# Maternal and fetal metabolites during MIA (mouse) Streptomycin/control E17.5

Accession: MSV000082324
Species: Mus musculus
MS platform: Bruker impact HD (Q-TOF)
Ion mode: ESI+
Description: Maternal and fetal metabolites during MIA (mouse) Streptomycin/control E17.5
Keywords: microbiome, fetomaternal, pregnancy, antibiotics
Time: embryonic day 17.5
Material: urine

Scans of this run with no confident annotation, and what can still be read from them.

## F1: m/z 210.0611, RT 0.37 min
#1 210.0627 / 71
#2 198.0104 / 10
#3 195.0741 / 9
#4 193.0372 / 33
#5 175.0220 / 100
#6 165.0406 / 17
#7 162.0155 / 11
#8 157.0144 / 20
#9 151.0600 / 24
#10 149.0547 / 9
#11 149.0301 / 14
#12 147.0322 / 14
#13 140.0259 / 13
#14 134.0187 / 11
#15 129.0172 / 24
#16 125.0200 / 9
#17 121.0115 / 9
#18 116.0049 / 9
Composition C6H12NO7+; not identified further.

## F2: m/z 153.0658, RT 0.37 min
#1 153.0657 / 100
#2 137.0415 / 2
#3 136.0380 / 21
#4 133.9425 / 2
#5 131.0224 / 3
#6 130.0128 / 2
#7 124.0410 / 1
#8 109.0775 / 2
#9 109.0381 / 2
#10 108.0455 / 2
Composition C7H9N2O2+; not identified further. A better scan would help confirm this.

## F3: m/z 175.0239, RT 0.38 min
#1 175.0233 / 6 C6H7O6+ (precursor)
#2 167.0222 / 7
#3 159.0528 / 12
#4 157.0130 / 100 C6H5O5+ loss of H2O
#5 147.0279 / 11 C5H7O5+ loss of CO
#6 141.0043 / 8
#7 139.0024 / 99
#8 134.0451 / 10
#9 131.0188 / 7
#10 129.0694 / 13
#11 129.0177 / 57 C5H5O4+ loss of CH2O2
#12 128.0658 / 7
#13 128.0298 / 7
#14 124.9915 / 6
#15 116.0723 / 18
#16 114.0618 / 7
#17 98.0263 / 8
#18 96.0433 / 6
Tentatively Aconitic acid, O=C(O)C=C(CC(=O)O)C(=O)O or a related isomer (C6H6O6, [M+H]+). Estimated probability 0.58.
Ranked candidates: Aconitic acid, O=C(O)C=C(CC(=O)O)C(=O)O as [M+H]+ 19%; Citric acid, O=C(O)CC(O)(CC(=O)O)C(=O)O as [M+H-H2O]+ 15%; 3,4-dihydroxyhexa-2,4-dienedioic acid, O=C(O)C=C(O)C(O)=CC(=O)O as [M+H]+ 7%; none of these 59%

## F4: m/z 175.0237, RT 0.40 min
#1 175.0255 / 26 C6H7O6+ (precursor)
#2 158.0647 / 12
#3 158.0141 / 11
#4 157.0127 / 60 C6H5O5+ loss of H2O
#5 156.0620 / 16
#6 147.0291 / 24 C5H7O5+ loss of CO
#7 140.0069 / 15
#8 139.0016 / 93
#9 138.9595 / 10
#10 134.0478 / 15
#11 129.0176 / 100 C5H5O4+ loss of CH2O2
#12 116.0731 / 21
#13 112.0395 / 10
#14 111.0152 / 16
#15 109.9898 / 10
#16 101.0241 / 10 C4H5O3+ loss of C2H2O3
#17 100.0333 / 11
#18 87.0101 / 12
Tentatively Aconitic acid, O=C(O)C=C(CC(=O)O)C(=O)O or a related isomer (C6H6O6, [M+H]+). A better scan would help confirm this. Estimated probability 0.56.
Ranked candidates: Aconitic acid, O=C(O)C=C(CC(=O)O)C(=O)O as [M+H]+ 36%; Citric acid, O=C(O)CC(O)(CC(=O)O)C(=O)O as [M+H-H2O]+ 13%; 3,4-dihydroxyhexa-2,4-dienedioic acid, O=C(O)C=C(O)C(O)=CC(=O)O as [M+H]+ 6%; none of these 45%

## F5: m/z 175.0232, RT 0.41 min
#1 159.0553 / 9
#2 159.0242 / 13
#3 158.0166 / 7
#4 157.0707 / 8
#5 157.0137 / 100 C6H5O5+ loss of H2O
#6 154.0362 / 7
#7 141.0225 / 8
#8 140.0025 / 9
#9 139.0026 / 86
#10 135.0519 / 7
#11 133.0698 / 7
#12 129.0181 / 83 C5H5O4+ loss of CH2O2
#13 128.0383 / 10
#14 121.9496 / 8
#15 115.0336 / 10
#16 114.0530 / 19
#17 113.0277 / 10
#18 111.0086 / 34 C5H3O3+ loss of CH2O2 + H2O
[M+H-H2O]+ of C6H8O7; best candidate, uncertain: Citric acid, O=C(O)CC(O)(CC(=O)O)C(=O)O. A better scan would help confirm this. Estimated probability 0.62.
Ranked candidates: Citric acid, O=C(O)CC(O)(CC(=O)O)C(=O)O as [M+H-H2O]+ 62%; Aconitic acid, O=C(O)C=C(CC(=O)O)C(=O)O as [M+H]+ 7%; none of these 31%

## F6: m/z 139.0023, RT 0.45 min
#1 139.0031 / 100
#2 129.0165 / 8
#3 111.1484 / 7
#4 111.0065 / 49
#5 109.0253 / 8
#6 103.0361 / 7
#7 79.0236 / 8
Best ion formula, uncertain: C6H3O4+. A better scan would help confirm this.

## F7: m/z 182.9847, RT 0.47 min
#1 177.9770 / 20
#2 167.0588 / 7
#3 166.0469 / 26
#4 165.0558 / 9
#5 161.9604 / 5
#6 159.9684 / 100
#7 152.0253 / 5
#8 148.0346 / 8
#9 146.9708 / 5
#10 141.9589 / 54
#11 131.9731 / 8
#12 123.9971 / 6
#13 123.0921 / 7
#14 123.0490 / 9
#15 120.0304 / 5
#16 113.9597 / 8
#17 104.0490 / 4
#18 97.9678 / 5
Likely inorganic or metal-containing ion. Estimated probability 0.80.

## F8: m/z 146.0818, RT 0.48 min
#1 146.0810 / 63 C6H12NO3+ (precursor)
#2 136.0279 / 7
#3 133.0090 / 7
#4 130.0190 / 9
#5 130.0044 / 5
#6 129.0643 / 7
#7 129.0171 / 13
#8 128.0666 / 13
#9 127.0379 / 5
#10 112.0335 / 8
#11 104.0691 / 8
#12 98.9845 / 9
#13 86.0611 / 37 C4H8NO+ loss of C2H4O2
#14 76.0388 / 100 C2H6NO2+ loss of C4H6O
Ion C6H12NO3+, likely [M+H]+ of C6H11NO3; structure open. A better scan would help confirm this. Estimated probability 0.83.

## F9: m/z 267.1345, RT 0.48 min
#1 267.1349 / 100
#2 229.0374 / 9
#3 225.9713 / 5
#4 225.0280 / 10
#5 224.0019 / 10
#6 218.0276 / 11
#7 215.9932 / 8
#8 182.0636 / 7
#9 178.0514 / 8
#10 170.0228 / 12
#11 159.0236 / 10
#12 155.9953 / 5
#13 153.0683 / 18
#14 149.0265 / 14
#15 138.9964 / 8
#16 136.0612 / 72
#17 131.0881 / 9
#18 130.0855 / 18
Ranked ion formulas (unconfirmed): C13H19N2O4+ (33% of fragment height).

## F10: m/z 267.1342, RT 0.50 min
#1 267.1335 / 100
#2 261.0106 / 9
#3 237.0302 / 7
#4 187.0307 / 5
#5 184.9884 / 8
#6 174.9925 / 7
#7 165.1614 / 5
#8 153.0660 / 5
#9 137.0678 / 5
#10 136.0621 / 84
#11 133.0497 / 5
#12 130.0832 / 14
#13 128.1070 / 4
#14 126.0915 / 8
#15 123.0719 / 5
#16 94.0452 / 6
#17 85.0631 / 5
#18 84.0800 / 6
Ranked ion formulas (unconfirmed): C13H19N2O4+ (46% of fragment height).

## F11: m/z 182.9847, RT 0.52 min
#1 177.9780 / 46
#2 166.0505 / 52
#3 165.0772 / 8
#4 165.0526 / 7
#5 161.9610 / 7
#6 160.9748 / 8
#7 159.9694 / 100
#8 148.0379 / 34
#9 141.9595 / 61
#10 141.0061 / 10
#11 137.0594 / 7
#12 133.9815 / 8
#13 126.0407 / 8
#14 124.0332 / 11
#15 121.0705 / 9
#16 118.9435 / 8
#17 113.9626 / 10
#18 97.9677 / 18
Likely inorganic or metal-containing ion. A better scan would help confirm this. Estimated probability 0.78.

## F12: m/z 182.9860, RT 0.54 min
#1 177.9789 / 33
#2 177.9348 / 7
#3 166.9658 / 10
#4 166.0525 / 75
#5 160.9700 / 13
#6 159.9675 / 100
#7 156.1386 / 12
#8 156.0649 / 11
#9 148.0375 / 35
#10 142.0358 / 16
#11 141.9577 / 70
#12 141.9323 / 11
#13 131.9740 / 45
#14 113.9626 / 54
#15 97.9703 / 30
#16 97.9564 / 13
Likely inorganic or metal-containing ion. Estimated probability 0.80.

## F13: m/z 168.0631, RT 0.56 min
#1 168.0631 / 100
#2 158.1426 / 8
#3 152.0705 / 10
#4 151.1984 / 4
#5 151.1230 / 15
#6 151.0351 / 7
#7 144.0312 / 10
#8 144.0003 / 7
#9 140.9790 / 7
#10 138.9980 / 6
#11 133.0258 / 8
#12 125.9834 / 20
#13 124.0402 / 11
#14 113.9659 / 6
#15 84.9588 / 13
Composition C6H11NNaO3+; not identified further. This ion alone may not settle the call.

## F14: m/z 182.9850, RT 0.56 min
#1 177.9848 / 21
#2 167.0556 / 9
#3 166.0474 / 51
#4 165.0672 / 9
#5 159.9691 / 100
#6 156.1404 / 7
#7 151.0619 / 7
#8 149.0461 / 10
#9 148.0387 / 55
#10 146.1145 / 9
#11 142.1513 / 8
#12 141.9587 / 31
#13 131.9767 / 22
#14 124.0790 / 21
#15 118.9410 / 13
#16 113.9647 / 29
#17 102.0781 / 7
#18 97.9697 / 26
Likely inorganic or metal-containing ion. A better scan would help confirm this. Estimated probability 0.78.

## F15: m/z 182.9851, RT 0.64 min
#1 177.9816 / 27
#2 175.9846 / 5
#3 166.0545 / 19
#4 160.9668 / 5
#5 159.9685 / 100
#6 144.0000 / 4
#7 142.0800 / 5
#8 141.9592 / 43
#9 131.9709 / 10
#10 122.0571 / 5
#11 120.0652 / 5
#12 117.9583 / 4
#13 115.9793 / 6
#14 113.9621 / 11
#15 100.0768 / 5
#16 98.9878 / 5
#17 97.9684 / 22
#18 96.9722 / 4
Likely inorganic or metal-containing ion. Estimated probability 0.80.

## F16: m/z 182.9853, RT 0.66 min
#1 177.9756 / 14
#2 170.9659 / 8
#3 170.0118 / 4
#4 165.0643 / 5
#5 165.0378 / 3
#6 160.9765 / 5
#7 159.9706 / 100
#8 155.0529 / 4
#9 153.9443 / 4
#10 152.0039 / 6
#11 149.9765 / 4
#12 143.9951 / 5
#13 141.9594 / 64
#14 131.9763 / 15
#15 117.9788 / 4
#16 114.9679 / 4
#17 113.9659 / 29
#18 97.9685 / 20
Likely inorganic or metal-containing ion. Estimated probability 0.80.

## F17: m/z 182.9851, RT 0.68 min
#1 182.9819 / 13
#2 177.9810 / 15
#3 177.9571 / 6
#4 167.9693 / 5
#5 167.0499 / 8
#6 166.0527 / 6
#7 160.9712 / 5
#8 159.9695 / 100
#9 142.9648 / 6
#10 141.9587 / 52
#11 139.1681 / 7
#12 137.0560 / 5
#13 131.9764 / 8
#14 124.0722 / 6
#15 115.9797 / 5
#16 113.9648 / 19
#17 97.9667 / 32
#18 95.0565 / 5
Likely inorganic or metal-containing ion. Estimated probability 0.80.

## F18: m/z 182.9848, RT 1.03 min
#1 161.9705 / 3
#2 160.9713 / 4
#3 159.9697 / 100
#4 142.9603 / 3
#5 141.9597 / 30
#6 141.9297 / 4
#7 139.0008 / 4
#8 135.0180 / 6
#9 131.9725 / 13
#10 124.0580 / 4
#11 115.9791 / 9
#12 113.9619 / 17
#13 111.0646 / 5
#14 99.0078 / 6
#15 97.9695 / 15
Likely inorganic or metal-containing ion. Estimated probability 0.80.

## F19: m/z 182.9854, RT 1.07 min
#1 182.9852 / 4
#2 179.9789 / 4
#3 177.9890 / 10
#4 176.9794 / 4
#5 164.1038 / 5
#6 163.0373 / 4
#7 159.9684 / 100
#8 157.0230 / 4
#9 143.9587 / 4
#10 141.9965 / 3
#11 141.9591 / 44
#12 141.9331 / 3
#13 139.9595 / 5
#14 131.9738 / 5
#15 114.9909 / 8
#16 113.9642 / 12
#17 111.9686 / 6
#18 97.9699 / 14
Likely inorganic or metal-containing ion. Estimated probability 0.80.

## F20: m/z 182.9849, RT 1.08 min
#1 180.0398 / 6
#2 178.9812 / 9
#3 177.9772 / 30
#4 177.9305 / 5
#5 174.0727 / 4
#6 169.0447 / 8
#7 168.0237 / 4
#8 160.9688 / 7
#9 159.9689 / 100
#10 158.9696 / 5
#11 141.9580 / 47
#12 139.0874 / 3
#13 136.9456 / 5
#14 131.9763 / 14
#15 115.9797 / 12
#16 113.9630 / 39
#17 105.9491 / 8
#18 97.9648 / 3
Likely inorganic or metal-containing ion. Estimated probability 0.80.

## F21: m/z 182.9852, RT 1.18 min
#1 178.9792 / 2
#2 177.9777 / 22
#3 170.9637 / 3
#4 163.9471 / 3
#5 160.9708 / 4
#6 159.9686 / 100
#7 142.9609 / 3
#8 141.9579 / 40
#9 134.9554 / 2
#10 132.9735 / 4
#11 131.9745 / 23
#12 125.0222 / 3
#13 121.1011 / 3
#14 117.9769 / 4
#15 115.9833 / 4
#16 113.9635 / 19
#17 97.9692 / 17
Likely inorganic or metal-containing ion. Estimated probability 0.80.

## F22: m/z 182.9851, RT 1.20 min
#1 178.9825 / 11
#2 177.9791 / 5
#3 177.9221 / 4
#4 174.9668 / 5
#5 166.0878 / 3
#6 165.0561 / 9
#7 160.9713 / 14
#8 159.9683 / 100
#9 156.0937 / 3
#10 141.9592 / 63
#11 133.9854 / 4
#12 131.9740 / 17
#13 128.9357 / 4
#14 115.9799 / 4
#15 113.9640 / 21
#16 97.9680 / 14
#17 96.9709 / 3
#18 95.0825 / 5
Likely inorganic or metal-containing ion. Estimated probability 0.80.

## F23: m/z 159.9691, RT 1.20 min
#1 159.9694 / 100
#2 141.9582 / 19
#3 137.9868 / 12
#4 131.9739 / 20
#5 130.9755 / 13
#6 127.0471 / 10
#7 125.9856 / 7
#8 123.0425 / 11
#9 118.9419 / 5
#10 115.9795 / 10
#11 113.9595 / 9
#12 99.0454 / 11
Best ion formula, uncertain: C4H2NO4S+. A better scan would help confirm this.

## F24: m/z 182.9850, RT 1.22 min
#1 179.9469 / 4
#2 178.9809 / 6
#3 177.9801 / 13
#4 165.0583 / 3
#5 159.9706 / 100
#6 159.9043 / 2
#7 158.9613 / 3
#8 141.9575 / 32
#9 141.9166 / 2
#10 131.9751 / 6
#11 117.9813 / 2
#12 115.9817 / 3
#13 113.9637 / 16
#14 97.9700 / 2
Likely inorganic or metal-containing ion. Estimated probability 0.80.

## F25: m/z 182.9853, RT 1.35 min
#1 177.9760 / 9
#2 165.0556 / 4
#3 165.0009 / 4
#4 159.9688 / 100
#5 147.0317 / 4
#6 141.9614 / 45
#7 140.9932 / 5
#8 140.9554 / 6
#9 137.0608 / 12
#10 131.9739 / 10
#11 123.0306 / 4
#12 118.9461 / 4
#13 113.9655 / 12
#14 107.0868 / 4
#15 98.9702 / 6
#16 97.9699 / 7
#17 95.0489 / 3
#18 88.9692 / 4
Likely inorganic or metal-containing ion. Estimated probability 0.80.
